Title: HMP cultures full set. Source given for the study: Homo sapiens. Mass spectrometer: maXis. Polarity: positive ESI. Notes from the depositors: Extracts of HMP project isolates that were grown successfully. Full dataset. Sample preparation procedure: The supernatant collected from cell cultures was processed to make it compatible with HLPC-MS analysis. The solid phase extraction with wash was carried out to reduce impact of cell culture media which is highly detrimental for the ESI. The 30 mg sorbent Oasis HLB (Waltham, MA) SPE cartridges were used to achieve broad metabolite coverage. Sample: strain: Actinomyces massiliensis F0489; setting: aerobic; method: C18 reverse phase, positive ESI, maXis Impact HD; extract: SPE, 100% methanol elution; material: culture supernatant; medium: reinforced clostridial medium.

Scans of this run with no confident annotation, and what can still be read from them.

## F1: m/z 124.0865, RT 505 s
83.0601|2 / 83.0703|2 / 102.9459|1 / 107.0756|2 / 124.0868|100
The ion is C6H10N3+.

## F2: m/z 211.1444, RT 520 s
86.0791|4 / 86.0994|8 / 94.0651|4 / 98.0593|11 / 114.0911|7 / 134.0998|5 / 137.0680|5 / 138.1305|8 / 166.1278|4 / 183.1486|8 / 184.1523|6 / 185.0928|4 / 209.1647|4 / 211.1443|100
Mass differences fit CO to 183.1486. Tentatively Cyclo(proline-leucine), CC(C)CC1NC(=O)C2CCCN2C1=O or a related isomer (C11H18N2O2, [M+H]+).

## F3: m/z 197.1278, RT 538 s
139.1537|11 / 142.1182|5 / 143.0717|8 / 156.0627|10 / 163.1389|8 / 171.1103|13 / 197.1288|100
Ion formula probably C10H17N2O2+. This scan alone may not settle the call.

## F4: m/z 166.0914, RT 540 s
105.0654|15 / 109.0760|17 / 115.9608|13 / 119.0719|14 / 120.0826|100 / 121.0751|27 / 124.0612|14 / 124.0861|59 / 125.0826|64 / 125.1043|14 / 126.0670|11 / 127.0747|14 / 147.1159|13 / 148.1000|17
Formula: undetermined. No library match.

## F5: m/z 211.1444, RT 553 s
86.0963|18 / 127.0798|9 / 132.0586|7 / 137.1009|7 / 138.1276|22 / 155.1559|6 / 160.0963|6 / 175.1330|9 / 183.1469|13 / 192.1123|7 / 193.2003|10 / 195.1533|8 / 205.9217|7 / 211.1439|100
C11H19N2O2+; most likely C11H18N2O2 as [M+H]+. No structure assigned.

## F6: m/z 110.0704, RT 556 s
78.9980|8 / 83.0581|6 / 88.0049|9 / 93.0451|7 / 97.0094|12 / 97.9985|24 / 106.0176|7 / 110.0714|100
The ion is C5H8N3+. This scan alone may not settle the call.

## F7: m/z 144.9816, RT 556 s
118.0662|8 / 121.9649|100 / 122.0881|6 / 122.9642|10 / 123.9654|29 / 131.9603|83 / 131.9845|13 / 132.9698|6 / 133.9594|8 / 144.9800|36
Likely inorganic or metal-containing ion. (p = 0.80)

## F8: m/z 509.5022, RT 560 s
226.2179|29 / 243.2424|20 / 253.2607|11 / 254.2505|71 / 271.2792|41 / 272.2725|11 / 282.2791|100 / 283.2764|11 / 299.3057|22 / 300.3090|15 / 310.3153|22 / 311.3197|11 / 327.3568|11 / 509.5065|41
Ion formula probably C32H65N2O2+. This scan alone may not settle the call.

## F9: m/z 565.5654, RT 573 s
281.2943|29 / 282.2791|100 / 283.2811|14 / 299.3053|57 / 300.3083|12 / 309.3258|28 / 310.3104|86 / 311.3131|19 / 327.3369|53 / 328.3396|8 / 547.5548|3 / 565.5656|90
[M+H]+ of C36H72N2O2; probably N-[2-(hexadecanoylamino)ethyl]octadecanamide, CCCCCCCCCCCCCCCCCC(=O)NCCNC(=O)CCCCCCCCCCCCCCC or a near isomer. (p = 0.73).
Candidates for C36H72N2O2 [M+H]+, with the chance of each: N-[2-(hexadecanoylamino)ethyl]octadecanamide, CCCCCCCCCCCCCCCCCC(=O)NCCNC(=O)CCCCCCCCCCCCCCC 0.73; not listed 0.27

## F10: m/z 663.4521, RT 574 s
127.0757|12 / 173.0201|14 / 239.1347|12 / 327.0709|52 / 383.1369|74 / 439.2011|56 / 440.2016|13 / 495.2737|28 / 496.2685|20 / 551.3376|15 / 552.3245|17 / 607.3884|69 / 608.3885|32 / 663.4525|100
Mass differences fit C4H8 to 607.3884. C42H64O4P+; most likely C42H63O4P as [M+H]+. No structure assigned.

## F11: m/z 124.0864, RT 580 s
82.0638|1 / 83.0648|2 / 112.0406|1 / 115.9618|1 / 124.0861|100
Ion formula probably C6H10N3+.

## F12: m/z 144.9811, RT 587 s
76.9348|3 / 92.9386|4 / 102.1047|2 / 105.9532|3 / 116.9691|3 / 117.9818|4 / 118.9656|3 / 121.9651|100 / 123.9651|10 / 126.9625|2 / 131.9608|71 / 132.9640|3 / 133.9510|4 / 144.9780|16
Likely inorganic or metal-containing ion. (p = 0.80)

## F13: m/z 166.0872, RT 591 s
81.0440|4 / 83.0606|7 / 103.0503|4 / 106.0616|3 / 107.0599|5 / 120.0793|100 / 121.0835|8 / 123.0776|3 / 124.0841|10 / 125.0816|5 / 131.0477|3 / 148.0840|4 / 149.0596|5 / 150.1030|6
Tentatively Phenylalanine, NC(Cc1ccccc1)C(=O)O (C9H11NO2, [M+H]+). This scan alone may not settle the call. (p = 0.66).
Candidates for C9H11NO2 [M+H]+, with the chance of each: Phenylalanine, NC(Cc1ccccc1)C(=O)O 0.66; not listed 0.34

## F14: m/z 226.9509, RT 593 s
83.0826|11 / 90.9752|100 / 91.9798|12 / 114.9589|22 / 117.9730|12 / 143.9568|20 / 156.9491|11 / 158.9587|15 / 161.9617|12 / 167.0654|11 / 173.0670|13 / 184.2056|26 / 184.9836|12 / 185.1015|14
Ion formula probably C5H7O4S3+. This scan alone may not settle the call. Some main peaks are unassigned, so the spectrum may be mixed.

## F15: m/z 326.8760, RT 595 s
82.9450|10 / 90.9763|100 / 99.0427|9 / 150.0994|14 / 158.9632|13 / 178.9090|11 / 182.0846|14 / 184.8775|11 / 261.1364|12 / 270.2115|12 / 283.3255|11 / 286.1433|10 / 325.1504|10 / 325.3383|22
Probably not a sample metabolite as such: salt cluster ion, C2H4O4Cl2F3Na3K+. This scan alone may not settle the call. (p = 0.95)

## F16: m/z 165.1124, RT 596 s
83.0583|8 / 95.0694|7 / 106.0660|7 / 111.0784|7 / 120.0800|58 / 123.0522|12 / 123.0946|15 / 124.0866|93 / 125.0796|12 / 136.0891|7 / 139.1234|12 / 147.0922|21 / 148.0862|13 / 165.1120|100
Mass differences fit NH3 to 148.0862. Ion formula probably C8H13N4+. This scan alone may not settle the call.

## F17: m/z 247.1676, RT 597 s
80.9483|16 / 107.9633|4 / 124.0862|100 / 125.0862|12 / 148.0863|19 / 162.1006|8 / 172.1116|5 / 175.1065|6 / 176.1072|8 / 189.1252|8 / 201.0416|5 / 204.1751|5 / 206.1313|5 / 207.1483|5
Ion formula probably C12H19N6+. This scan alone may not settle the call. (p = 0.90)

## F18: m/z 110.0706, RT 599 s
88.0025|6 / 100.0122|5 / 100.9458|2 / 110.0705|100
Ion formula probably C5H8N3+.

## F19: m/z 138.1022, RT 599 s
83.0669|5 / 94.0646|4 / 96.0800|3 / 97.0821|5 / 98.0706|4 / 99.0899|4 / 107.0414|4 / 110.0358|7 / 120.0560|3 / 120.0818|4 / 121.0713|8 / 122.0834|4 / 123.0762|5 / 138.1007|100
C7H12N3+; most likely C7H11N3 as [M+H]+. No structure assigned.
